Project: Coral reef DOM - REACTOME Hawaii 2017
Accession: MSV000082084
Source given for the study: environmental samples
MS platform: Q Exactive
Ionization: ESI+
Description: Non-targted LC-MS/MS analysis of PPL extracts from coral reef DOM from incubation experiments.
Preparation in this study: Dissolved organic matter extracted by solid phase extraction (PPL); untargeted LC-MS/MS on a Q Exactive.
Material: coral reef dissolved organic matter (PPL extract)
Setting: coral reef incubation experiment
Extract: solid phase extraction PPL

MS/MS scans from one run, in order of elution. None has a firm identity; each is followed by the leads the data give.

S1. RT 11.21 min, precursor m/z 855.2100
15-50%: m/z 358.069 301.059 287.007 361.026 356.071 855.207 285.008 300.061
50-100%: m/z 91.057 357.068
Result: No annotation.

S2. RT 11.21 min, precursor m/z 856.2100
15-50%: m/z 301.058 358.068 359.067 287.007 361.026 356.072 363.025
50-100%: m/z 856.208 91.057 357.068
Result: Unassigned.

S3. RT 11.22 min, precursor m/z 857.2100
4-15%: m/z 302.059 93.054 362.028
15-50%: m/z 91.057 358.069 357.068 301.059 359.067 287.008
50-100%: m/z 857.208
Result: By mass alone: 93.054 C3H9O3+.

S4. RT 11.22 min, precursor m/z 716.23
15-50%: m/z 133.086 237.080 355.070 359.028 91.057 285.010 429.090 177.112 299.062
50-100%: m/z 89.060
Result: Reads as siloxane background ion.

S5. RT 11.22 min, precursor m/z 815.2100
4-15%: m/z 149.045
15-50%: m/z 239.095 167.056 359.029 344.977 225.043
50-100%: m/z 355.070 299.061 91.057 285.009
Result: Reads as siloxane background ion.

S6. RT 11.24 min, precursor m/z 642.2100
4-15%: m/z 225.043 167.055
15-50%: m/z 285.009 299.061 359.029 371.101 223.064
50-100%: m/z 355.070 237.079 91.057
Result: Reads as siloxane background ion.

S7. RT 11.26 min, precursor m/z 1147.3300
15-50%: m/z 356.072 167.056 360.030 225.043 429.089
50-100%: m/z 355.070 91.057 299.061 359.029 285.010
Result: Reads as siloxane background ion.

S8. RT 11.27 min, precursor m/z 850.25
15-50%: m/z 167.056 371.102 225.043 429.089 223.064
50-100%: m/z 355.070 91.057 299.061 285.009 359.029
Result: Reads as siloxane background ion.

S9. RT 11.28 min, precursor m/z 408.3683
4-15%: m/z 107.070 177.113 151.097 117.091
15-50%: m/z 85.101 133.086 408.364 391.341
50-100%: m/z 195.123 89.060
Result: By mass alone: 133.086 C6H13O3+, 117.091 C6H13O2+, 107.070 C4H11O3+, 89.060 C4H9O2+, 85.101 C6H13+.

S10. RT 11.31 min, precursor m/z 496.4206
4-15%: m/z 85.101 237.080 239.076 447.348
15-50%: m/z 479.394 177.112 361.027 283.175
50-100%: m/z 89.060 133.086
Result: By mass alone: 133.086 C6H13O3+, 89.060 C4H9O2+, 85.101 C6H13+.

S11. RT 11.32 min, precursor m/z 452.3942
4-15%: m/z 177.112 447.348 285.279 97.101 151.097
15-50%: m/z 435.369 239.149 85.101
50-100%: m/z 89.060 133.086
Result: By mass alone: 133.086 C6H13O3+, 97.101 C7H13+, 89.060 C4H9O2+, 85.101 C6H13+.

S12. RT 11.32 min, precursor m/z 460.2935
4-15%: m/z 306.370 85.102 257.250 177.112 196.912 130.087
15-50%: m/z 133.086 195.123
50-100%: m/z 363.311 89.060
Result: By mass alone: 130.087 C6H12NO2+, 89.060 C4H9O2+, 85.102 C6H13+.

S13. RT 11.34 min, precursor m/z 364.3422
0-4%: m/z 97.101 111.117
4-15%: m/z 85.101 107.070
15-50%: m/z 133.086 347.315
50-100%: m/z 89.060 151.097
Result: By mass alone: 107.070 C4H11O3+, 89.060 C4H9O2+, 85.101 C6H13+.

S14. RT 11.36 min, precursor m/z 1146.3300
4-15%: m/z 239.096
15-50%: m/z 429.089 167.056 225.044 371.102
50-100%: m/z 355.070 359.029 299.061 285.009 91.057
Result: Reads as siloxane background ion.

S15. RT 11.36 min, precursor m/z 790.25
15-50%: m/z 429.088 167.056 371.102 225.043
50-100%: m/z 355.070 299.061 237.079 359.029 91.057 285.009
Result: Reads as siloxane background ion.

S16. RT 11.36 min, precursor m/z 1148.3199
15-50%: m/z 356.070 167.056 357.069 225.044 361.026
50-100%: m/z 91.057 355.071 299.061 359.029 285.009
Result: Reads as siloxane background ion.

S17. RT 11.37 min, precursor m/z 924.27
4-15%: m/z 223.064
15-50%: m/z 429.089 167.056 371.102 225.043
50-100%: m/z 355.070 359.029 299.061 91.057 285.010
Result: Reads as siloxane background ion.

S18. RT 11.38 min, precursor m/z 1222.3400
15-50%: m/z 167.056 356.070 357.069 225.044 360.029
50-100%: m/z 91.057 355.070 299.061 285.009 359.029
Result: Reads as siloxane background ion.

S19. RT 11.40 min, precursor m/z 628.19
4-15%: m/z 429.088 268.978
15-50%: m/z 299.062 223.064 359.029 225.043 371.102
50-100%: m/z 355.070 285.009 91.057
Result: Reads as siloxane background ion.

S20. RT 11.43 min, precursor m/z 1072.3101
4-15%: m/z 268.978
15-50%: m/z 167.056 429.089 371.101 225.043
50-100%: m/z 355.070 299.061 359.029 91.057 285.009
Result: Reads as siloxane background ion.

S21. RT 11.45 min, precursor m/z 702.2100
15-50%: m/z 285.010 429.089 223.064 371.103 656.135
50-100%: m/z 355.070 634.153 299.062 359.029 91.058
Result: Reads as siloxane background ion.

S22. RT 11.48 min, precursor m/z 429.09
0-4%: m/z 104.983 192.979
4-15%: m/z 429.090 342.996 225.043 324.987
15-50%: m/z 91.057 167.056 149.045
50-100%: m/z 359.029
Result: Reads as siloxane background ion.

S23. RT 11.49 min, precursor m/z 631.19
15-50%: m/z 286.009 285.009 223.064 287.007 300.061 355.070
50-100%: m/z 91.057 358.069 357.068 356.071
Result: Unknown.

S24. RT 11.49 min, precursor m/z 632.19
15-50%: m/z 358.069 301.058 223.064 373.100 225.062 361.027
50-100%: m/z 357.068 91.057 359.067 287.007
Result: No annotation.

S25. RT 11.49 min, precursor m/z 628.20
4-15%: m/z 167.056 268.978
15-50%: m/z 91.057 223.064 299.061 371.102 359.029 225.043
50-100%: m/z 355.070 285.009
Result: Reads as siloxane background ion.

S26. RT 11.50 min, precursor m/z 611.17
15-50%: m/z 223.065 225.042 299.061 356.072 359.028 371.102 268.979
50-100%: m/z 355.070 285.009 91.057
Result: Reads as siloxane background ion.

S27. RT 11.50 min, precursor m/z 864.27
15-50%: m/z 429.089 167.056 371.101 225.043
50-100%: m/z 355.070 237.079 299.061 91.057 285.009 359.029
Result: Reads as siloxane background ion.

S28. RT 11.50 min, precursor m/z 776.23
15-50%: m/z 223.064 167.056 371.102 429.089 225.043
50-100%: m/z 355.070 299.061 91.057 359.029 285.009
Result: Reads as siloxane background ion.

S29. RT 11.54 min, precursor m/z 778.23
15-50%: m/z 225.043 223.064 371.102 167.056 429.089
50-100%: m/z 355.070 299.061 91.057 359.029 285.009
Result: Reads as siloxane background ion.

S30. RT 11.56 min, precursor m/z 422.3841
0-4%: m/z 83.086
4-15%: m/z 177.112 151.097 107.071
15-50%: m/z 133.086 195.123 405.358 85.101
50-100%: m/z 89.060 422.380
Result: By mass alone: 133.086 C6H13O3+, 107.071 C4H11O3+, 89.060 C4H9O2+, 85.101 C6H13+.

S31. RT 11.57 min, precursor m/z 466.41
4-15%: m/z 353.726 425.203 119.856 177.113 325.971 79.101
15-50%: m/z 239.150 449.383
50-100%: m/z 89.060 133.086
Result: By mass alone: 133.086 C6H13O3+, 89.060 C4H9O2+.

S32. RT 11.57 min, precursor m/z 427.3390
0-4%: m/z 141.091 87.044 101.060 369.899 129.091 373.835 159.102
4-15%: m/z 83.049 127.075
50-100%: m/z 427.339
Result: By mass alone: 159.102 C8H15O3+, 129.091 C7H13O2+, 101.060 C5H9O2+, 87.044 C4H7O2+, 83.049 C5H7O+.

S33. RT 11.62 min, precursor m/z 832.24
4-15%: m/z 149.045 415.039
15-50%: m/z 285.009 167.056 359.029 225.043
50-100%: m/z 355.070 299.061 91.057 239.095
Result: Reads as siloxane background ion.

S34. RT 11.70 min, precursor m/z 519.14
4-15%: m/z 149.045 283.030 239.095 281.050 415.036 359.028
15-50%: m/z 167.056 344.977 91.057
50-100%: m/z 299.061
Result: Reads as siloxane background ion.
